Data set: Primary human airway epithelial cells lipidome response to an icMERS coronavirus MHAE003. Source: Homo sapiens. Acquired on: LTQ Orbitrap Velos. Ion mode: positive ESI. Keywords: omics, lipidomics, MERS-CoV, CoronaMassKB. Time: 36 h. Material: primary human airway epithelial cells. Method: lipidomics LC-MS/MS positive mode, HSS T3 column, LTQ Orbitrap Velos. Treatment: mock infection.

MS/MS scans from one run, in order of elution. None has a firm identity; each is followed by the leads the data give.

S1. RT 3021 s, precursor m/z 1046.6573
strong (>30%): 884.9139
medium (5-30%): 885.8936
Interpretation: Tentative composition C52H97NNaO18+. This scan alone may not settle the call.

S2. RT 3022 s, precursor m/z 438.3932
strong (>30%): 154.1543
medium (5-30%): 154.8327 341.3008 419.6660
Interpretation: Composition C27H52NO3+; not identified further. This scan alone may not settle the call. Some main peaks are unassigned, so the spectrum may be mixed.

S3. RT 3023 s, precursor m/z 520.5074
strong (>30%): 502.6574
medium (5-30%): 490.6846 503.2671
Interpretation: Tentative composition C34H66NO2+. Some main peaks are unassigned, so the spectrum may be mixed.

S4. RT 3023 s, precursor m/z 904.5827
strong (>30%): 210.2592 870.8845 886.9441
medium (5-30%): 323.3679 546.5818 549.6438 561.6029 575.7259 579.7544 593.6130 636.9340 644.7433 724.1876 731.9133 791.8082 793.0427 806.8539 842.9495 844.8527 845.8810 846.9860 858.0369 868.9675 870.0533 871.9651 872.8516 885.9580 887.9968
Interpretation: Tentative composition C47H87NO13P+. Another ion of the same compound would help confirm this. Some main peaks are unassigned, so the spectrum may be mixed.

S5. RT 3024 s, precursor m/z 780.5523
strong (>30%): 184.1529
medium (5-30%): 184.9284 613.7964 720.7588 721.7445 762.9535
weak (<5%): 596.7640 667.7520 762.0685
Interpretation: Tentative composition C44H79NO8P+. Some main peaks are unassigned, so the spectrum may be mixed.

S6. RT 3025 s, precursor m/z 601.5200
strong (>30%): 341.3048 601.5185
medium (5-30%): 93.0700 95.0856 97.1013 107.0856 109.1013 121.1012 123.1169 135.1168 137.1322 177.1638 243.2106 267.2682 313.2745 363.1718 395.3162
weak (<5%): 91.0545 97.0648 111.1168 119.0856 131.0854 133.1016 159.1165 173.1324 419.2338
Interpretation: Tentative composition C39H69O4+.

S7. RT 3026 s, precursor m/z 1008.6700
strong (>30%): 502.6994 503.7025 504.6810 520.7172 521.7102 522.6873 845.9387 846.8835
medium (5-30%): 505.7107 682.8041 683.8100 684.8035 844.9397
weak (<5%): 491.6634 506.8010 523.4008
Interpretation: Tentative composition C52H96NO17+. What was isolated is the M+2 isotope of that ion.

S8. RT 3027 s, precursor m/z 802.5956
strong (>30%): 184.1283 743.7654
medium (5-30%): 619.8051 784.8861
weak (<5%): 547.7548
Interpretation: Tentative composition C44H85NO9P+. This scan alone may not settle the call. Some main peaks are unassigned, so the spectrum may be mixed.

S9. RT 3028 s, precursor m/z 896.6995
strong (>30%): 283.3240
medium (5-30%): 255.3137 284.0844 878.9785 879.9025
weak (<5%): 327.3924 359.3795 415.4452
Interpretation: Tentative composition C48H98NO13+. This scan alone may not settle the call.

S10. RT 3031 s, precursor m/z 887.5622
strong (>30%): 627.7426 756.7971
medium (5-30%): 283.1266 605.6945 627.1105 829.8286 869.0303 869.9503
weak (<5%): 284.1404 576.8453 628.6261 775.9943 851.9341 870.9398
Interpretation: Tentative composition C45H85NaO13P+. This scan alone may not settle the call. Some main peaks are unassigned, so the spectrum may be mixed.

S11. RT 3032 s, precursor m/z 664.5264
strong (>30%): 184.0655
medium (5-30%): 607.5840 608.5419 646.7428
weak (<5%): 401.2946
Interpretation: Probably PC O-28:0, C36H74NO7P, as [M+H]+. This scan alone may not settle the call.

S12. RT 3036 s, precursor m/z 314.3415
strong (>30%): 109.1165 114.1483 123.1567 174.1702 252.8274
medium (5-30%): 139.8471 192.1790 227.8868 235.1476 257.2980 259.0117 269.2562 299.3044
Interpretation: Tentative composition C20H44NO+. This scan alone may not settle the call. Some main peaks are unassigned, so the spectrum may be mixed.

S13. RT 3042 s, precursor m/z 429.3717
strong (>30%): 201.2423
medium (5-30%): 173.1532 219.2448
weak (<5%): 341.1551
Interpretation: Tentative composition C29H49O2+. This scan alone may not settle the call. Some main peaks are unassigned, so the spectrum may be mixed.

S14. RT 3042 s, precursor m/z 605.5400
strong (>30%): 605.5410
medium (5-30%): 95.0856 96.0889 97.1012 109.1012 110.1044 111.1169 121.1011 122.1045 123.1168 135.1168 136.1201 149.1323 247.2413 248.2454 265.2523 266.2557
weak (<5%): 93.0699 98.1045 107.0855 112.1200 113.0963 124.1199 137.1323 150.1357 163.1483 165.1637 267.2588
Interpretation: Small ions: 149.1323 C11H17+, 135.1168 C10H15+, 123.1168 C9H15+, 121.1011 C9H13+, 111.1169 C8H15+, 109.1012 C8H13+, 97.1012 C7H13+, 95.0856 C7H11+.

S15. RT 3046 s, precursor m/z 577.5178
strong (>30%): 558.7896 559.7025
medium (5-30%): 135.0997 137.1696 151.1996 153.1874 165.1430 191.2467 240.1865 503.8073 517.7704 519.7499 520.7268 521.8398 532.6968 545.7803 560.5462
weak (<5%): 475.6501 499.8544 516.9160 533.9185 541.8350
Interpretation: Composition C37H69O4+; not identified further. This scan alone may not settle the call.

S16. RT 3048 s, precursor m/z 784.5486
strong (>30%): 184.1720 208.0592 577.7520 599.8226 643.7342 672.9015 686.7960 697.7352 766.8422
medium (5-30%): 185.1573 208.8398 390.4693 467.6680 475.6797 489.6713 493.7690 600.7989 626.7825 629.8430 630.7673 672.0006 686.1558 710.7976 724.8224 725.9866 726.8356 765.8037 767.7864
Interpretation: Composition C43H79NO9P+; not identified further. This scan alone may not settle the call. Some main peaks are unassigned, so the spectrum may be mixed.

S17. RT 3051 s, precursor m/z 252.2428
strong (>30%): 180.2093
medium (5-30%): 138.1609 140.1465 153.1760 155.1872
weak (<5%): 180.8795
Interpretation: Tentative composition C15H30N3+. This scan alone may not settle the call. Some main peaks are unassigned, so the spectrum may be mixed.

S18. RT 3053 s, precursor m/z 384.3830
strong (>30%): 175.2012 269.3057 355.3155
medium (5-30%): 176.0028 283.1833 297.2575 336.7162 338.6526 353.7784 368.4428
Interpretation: Tentative composition C24H50NO2+. Some main peaks are unassigned, so the spectrum may be mixed.

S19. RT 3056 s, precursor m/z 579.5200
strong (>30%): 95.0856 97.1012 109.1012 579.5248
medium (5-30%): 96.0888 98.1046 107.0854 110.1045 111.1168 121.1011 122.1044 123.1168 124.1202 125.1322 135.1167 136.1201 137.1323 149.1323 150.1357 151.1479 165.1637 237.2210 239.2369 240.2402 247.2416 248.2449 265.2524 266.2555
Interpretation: Small ions: 137.1323 C10H17+, 135.1167 C10H15+, 123.1168 C9H15+, 121.1011 C9H13+, 111.1168 C8H15+, 109.1012 C8H13+, 97.1012 C7H13+, 95.0856 C7H11+.
